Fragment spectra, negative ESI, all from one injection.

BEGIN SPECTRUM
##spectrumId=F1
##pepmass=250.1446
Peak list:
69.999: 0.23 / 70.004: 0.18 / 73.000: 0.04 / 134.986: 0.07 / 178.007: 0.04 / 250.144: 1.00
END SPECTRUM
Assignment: Likely inorganic or metal-containing ion. This scan alone may not settle the call. Retention time: 9.3 min. Energy setting: 21.5.

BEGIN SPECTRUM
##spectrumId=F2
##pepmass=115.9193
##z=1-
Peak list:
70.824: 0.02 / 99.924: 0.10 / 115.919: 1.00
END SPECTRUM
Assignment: Likely inorganic or metal-containing ion. This scan alone may not settle the call. Retention time: 9.3 min. Energy setting: 21.5.

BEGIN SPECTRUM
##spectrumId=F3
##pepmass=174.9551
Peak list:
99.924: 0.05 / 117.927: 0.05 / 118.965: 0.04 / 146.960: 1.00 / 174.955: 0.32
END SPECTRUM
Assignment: Likely inorganic or metal-containing ion. Retention time: 9.3 min. Energy setting: 21.5.

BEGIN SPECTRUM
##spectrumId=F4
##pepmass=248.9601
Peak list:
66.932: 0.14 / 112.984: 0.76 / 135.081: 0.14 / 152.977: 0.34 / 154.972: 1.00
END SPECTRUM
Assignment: Likely inorganic or metal-containing ion. Retention time: 9.3 min. Energy setting: 21.5.

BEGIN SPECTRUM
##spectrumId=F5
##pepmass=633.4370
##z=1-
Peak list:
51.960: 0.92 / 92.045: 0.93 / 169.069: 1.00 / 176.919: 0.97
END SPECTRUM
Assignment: Best ion formula, uncertain: C37H61O8-. This scan alone may not settle the call. Much of the strong signal is not assigned to this ion. Retention time: 9.3 min. Energy setting: 21.5.

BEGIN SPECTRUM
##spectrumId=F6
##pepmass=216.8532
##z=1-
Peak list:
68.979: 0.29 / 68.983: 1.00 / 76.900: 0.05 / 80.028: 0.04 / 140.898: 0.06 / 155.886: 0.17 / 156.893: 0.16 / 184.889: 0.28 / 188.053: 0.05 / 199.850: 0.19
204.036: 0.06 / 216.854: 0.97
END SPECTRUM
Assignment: Likely inorganic or metal-containing ion. Retention time: 9.4 min. Energy setting: 21.5.

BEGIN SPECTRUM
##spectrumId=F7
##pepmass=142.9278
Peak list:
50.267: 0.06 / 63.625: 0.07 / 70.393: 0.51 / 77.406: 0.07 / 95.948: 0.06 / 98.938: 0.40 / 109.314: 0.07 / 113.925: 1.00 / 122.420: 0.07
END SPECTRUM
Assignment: Likely inorganic or metal-containing ion. This scan alone may not settle the call. Retention time: 9.4 min. Energy setting: 21.5.

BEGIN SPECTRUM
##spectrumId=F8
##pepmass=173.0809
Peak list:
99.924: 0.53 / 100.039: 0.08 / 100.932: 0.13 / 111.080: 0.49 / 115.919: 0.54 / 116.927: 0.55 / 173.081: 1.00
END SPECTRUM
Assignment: Likely inorganic or metal-containing ion. Retention time: 9.4 min. Energy setting: 21.5.

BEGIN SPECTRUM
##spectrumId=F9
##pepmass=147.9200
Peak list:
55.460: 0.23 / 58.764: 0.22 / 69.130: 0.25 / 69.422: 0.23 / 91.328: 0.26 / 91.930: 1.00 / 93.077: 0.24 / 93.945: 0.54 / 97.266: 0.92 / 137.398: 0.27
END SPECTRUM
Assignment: Likely inorganic or metal-containing ion. This scan alone may not settle the call. Retention time: 9.4 min. Energy setting: 21.5.

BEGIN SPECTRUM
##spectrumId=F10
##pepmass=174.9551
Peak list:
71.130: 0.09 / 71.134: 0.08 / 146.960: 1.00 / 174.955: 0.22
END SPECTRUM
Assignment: Likely inorganic or metal-containing ion. This scan alone may not settle the call. Retention time: 9.5 min. Energy setting: 21.5.

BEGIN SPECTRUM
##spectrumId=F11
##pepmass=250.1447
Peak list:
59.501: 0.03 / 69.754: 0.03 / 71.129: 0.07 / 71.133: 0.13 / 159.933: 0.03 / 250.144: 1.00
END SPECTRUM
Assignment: Likely inorganic or metal-containing ion. This scan alone may not settle the call. Retention time: 9.5 min. Energy setting: 21.5.

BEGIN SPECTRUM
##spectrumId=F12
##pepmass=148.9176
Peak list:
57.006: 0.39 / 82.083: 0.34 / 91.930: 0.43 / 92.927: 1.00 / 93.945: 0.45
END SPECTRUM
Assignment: Likely inorganic or metal-containing ion. Retention time: 9.5 min. Energy setting: 21.5.

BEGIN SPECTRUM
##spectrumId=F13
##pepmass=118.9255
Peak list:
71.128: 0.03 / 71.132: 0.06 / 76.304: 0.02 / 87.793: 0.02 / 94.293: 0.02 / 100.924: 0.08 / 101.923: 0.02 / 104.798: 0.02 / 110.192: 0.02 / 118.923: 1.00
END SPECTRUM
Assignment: Likely inorganic or metal-containing ion. This scan alone may not settle the call. The spectrum may be mixed. Retention time: 9.5 min. Energy setting: 21.5.

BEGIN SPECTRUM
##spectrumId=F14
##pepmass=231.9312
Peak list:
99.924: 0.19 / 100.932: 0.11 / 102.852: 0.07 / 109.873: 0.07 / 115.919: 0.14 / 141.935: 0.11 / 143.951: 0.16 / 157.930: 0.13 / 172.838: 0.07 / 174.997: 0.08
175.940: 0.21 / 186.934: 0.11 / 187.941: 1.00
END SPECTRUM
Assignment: Likely inorganic or metal-containing ion. Retention time: 9.5 min. Energy setting: 21.5.

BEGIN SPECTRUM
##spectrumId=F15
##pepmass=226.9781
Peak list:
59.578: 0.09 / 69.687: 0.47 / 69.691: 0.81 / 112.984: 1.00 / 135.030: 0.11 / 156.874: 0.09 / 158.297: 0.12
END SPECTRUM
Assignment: Likely inorganic or metal-containing ion. This scan alone may not settle the call. Retention time: 9.6 min. Energy setting: 21.5.

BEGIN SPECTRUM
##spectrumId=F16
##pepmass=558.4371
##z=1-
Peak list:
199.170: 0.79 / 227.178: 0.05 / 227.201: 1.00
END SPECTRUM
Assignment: Best ion formula, uncertain: C31H60NO7-. This scan alone may not settle the call. Retention time: 9.6 min. Energy setting: 21.5.
Assigned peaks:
  m/z 199.170 C12H23O2-
  m/z 227.201 C14H27O2-

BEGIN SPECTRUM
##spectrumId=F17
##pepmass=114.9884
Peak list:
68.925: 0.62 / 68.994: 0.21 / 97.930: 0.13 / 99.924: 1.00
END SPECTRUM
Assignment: Likely inorganic or metal-containing ion. The spectrum may be mixed. Retention time: 9.6 min. Energy setting: 21.5.

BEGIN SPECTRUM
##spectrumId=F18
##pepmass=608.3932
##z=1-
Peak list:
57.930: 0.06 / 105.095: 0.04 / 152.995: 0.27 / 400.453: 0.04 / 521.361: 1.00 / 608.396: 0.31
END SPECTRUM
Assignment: Probably PS O-24:0, C30H60NO9P, as [M-H]-. Retention time: 9.6 min. Energy setting: 21.5.
Assigned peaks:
  m/z 521.361 C27H54O7P- loss of C3H5NO2
  m/z 608.396 C30H59NO9P- (precursor)

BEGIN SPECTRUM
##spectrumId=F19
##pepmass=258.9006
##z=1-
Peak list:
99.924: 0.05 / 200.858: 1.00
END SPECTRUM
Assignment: Likely inorganic or metal-containing ion. This scan alone may not settle the call. Retention time: 9.6 min. Energy setting: 21.5.

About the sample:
Organism: Solanum lycopersicum
MS platform: Thermo Q Exactive Plus Orbitrap
Study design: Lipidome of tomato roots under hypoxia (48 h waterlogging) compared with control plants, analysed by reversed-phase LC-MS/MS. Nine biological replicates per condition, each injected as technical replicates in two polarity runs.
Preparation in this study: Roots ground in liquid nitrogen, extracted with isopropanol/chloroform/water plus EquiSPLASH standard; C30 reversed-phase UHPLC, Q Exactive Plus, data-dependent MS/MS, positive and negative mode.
Sample: extract: isopropanol/chloroform/methanol lipid extraction; material: roots; strain: Moneymaker; treatment: control (no waterlogging); method: C30 reversed phase, negative mode
Title: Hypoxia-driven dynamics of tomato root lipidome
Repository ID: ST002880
